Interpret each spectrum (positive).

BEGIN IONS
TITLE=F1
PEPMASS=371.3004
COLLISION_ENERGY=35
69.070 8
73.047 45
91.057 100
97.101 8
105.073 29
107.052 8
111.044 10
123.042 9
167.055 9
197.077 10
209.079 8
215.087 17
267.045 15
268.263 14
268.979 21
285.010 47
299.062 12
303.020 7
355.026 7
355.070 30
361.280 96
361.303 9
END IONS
Small ions: 111.044 C6H7O2+, 97.101 C7H13+, 69.070 C5H9+. Observed at 12.1 min.

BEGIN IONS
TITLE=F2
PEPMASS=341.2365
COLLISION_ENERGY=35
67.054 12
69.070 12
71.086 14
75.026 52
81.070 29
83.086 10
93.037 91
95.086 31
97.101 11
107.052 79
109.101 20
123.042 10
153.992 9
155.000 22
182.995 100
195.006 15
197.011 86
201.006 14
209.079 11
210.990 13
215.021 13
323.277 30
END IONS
Small ions: 109.101 C8H13+, 95.086 C7H11+, 81.070 C6H9+. The spectrum may be mixed. Observed at 12.0 min.

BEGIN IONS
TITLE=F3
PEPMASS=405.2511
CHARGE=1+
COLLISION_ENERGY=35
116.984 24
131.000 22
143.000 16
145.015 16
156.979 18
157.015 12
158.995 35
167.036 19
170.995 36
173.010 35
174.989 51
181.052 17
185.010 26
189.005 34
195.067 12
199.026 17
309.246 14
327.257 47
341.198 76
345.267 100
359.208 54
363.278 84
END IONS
Probably not a sample metabolite as such: calcium adduct ion, CaC17H39N3O5+. Observed at 12.1 min.

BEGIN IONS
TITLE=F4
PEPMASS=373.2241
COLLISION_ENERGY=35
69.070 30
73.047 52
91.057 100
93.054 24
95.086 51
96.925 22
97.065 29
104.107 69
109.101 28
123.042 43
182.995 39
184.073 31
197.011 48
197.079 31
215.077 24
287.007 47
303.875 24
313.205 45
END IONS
Small ions: 104.107 C5H14NO+, 95.086 C7H11+, 69.070 C5H9+. Possible markers: 104.107 (choline). Observed at 12.0 min.

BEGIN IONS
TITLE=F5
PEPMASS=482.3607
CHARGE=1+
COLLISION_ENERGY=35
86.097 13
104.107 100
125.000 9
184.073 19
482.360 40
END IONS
Probably LPC O-16:0, C24H52NO6P, as [M+H]+. Observed at 12.4 min.

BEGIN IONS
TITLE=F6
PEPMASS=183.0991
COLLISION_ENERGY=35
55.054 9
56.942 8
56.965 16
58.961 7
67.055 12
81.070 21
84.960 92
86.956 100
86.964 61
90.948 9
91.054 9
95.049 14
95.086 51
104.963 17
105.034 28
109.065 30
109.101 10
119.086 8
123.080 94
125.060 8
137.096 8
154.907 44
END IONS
Small ions: 125.060 C7H9O2+, 109.065 C7H9O+, 55.054 C4H7+. The spectrum may be mixed. Observed at 12.0 min.

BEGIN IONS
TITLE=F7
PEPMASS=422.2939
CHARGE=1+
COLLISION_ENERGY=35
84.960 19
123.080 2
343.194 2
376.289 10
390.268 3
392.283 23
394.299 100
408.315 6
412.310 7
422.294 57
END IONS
Formula candidates: C21H44NO5S+ (score 0.70, explains 56%). Top candidate: [M+H]+ of C21H43NO5S. Precursor loses CO to 394.299, CH2O to 392.283. Observed at 12.2 min.

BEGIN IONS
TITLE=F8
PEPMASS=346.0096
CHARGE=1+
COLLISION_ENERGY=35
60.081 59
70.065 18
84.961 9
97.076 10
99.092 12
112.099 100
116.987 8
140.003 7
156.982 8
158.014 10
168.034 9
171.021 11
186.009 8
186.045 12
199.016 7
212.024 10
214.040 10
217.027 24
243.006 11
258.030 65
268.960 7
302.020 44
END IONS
Probably not a sample metabolite as such: iron adduct ion, FeC10H14N2O8+. Observed at 12.1 min.

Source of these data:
Acquired on: Thermo Orbitrap ID-X tribrid
Run type: pooled QC
This injection: material: Blood (plasma); chromatography: Reversed phase; Thermo Accucore C18 (100 2.1mm, 2.6um)
Title: Metabolomics of COVID patients
Accession: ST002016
